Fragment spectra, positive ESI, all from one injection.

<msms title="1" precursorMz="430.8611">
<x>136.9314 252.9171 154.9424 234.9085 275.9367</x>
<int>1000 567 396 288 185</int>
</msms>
Reads as inorganic or metal-containing ion. RT 13.0 min. CE 50.

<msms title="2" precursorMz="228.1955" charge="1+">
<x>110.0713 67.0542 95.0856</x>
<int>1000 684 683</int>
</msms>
Ion formula C13H26NO2+; adduct and structure open. RT 13.0 min. CE 50.
Annotated peaks: 67.0542 = C5H7+; 95.0856 = C7H11+

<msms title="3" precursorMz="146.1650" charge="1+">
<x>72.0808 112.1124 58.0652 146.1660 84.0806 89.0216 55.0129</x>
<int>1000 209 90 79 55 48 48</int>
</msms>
Likely spermidine, NCCCCNCCCN or a close isomer (C7H19N3, [M+H]+). Likely class: Organonitrogen compounds. RT 13.0 min. CE 50.
Candidates for C7H19N3 [M+H]+, with the chance of each: spermidine, NCCCCNCCCN 0.45; something else 0.55
Annotated peaks: 58.0652 = C3H8N+ (C4H12N2 lost); 72.0808 = C4H10N+ (C3H10N2 lost); 146.1660 = precursor

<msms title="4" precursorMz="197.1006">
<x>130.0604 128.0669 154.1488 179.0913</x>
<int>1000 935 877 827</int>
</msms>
Ion formula probably C6H14N4NaO2+. RT 13.0 min. CE 50.
Candidates for C6H14N4O2 [M+Na]+, with the chance of each: Hexanedihydrazide, NNC(=O)CCCCC(=O)NN 0.14; something else 0.86
Annotated peaks: 130.0604 = C4H8N3O2+ (C2H6NNa lost)

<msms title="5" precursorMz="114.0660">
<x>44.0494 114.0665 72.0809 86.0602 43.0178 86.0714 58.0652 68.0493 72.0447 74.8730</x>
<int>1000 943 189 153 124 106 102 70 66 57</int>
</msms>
Likely Creatinine, CN1CC(=O)NC1=N (C4H7N3O, [M+H]+). Likely class: Carboxylic acids and derivatives. The spectrum may be mixed. RT 13.0 min. CE 50.
Candidates for C4H7N3O [M+H]+, with the chance of each: Creatinine, CN1CC(=O)NC1=N 0.87; something else 0.13
Annotated peaks: 43.0178 = C2H3O+ (C2H5N3 lost); 44.0494 = C2H6N+ (C2H2N2O lost); 58.0652 = C3H8N+ (CN2O lost); 72.0447 = C3H6NO+ (CH2N2 lost); 86.0714 = C3H8N3+ (CO lost); 114.0665 = precursor

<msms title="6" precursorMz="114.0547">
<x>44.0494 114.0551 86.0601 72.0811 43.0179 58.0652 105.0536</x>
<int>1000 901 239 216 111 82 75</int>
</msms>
Ion formula C5H8NO2+; adduct and structure open. The spectrum may be mixed. RT 13.0 min. CE 50.
Candidates, with the chance of each: N-acetylalanine, CC(=O)NC(C)C(=O)O as [M+H-H2O]+ 0.27; 1-methylpyrrole-2,4-diol, Cn1cc(O)cc1O as [M+H]+ 0.04; something else 0.69
Annotated peaks: 43.0179 = C2H3O+ (C3H5NO lost); 44.0494 = C2H6N+ (C3H2O2 lost); 58.0652 = C3H8N+ (C2O2 lost); 86.0601 = C4H8NO+ (CO lost); 114.0551 = precursor

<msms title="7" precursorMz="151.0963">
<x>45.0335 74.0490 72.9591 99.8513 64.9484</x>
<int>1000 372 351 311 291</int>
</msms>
C6H15O4+; most likely C6H14O4 as [M+H]+. No structure assigned. Much of the strong signal is not assigned to this ion. RT 13.0 min. CE 50.

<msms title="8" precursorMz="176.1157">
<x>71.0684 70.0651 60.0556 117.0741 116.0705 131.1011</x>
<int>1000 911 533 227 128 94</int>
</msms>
Small ions: 116.0705 C5H10NO2+, 70.0651 C4H8N+. Possible markers: 70.0651 (proline immonium). No formula scored well. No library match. The spectrum may be mixed. RT 13.0 min. CE 50.

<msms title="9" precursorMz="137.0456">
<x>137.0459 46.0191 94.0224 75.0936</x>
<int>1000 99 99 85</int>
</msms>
Ion formula probably C5H5N4O+. Possibly formed in the source. RT 13.0 min. CE 50.

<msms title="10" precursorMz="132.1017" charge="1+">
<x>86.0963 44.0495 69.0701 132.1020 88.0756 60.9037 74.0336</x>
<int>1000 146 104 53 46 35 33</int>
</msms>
Likely Leucine, CC(C)CC(N)C(=O)O or a close isomer (C6H13NO2, [M+H]+). Likely class: Carboxylic acids and derivatives. RT 13.0 min. CE 50.
Candidates for C6H13NO2 [M+H]+, with the chance of each: Leucine, CC(C)CC(N)C(=O)O 0.81; something else 0.19
Annotated peaks: 44.0495 = C2H6N+ (C4H8O2 lost); 69.0701 = C5H9+ (CH5NO2 lost); 86.0963 = C5H12N+ (CH2O2 lost); 88.0756 = C4H10NO+ (C2H4O lost); 132.1020 = precursor

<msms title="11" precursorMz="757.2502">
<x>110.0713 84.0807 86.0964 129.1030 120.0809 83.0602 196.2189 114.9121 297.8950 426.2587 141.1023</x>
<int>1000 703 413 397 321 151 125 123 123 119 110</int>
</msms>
Small ions: 141.1023 C7H13N2O+, 120.0809 C8H10N+, 110.0713 C5H8N3+, 86.0964 C5H12N+, 84.0807 C5H10N+, 83.0602 C4H7N2+. Possible markers: 120.0809 (phenylalanine immonium), 110.0713 (histidine immonium), 86.0964 (leucine or isoleucine immonium). No formula scored well. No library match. The spectrum may be mixed. RT 13.0 min. CE 50.

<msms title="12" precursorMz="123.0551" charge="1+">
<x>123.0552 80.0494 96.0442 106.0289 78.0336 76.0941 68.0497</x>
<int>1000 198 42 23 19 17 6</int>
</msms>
Likely Nicotinamide, NC(=O)c1cccnc1 (C6H6N2O, [M+H]+). Likely class: Pyridines and derivatives. RT 13.0 min. CE 50.
Candidates for C6H6N2O [M+H]+, with the chance of each: Nicotinamide, NC(=O)c1cccnc1 0.71; something else 0.29
Annotated peaks: 78.0336 = C5H4N+ (CH3NO lost); 80.0494 = C5H6N+ (HNCO lost); 96.0442 = C5H6NO+ (HCN lost); 106.0289 = C6H4NO+ (NH3 lost); 123.0552 = precursor

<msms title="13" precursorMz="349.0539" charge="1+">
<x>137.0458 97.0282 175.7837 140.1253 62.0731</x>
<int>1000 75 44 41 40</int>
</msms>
Tentatively Inosine-5'-monophosphate, O=c1nc[nH]c2c1ncn2C1OC(COP(=O)(O)O)C(O)C1O or a related isomer (C10H13N4O8P, [M+H]+). RT 13.0 min. CE 50.
Candidates for C10H13N4O8P [M+H]+, with the chance of each: Inosine-5'-monophosphate, O=c1nc[nH]c2c1ncn2C1OC(COP(=O)(O)O)C(O)C1O 0.49; Inosine 2'-phosphate, O=c1nc[nH]c2c1ncn2C1OC(CO)C(O)C1OP(=O)(O)O 0.05; O=P(O)(O)OCC1OC(n2cnc3nc(O)ncc32)C(O)C1O 0.03; something else 0.43
Annotated peaks: 97.0282 = C5H5O2+; 137.0458 = C5H5N4O+

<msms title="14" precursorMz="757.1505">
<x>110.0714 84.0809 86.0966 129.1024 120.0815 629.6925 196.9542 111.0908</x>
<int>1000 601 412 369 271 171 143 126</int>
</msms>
Tentative formulas, best first: C23H32F3N4O21+, score 1.00. If right, neutral C23H31F3N4O21, [M+H]+. Under C23H32F3N4O21+: assigned ions: 196.9542 CF3O8+, 129.1024 C6H13N2O+, 111.0908 C6H11N2+, 86.0966 C5H12N+, 84.0809 C5H10N+. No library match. The spectrum may be mixed. RT 13.0 min. CE 50.

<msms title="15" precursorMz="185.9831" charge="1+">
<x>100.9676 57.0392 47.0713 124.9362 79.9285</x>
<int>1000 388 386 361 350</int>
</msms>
Reads as inorganic or metal-containing ion. RT 13.0 min. CE 50.

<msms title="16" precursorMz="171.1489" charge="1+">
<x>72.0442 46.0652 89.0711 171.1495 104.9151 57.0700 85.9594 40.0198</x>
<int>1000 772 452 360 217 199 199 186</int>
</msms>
Likely 3-Cyclohexyl-1,1-dimethylurea, CN(C)C(=O)NC1CCCCC1 (C9H18N2O, [M+H]+). Likely class: Organic carbonic acids and derivatives. RT 13.0 min. CE 50.
Candidates for C9H18N2O [M+H]+, with the chance of each: 3-Cyclohexyl-1,1-dimethylurea, CN(C)C(=O)NC1CCCCC1 0.87; something else 0.13
Annotated peaks: 46.0652 = C2H8N+; 57.0700 = C4H9+; 72.0442 = C3H6NO+ (C6H13N lost); 89.0711 = C3H9N2O+ (C6H10 lost); 171.1495 = precursor

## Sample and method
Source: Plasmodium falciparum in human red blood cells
MS platform: Thermo Orbitrap Exploris 240
Strain: PfD7-GFP
Health: infected
Dose: 41 µM
Material: red blood cells
Time: 8 h
Run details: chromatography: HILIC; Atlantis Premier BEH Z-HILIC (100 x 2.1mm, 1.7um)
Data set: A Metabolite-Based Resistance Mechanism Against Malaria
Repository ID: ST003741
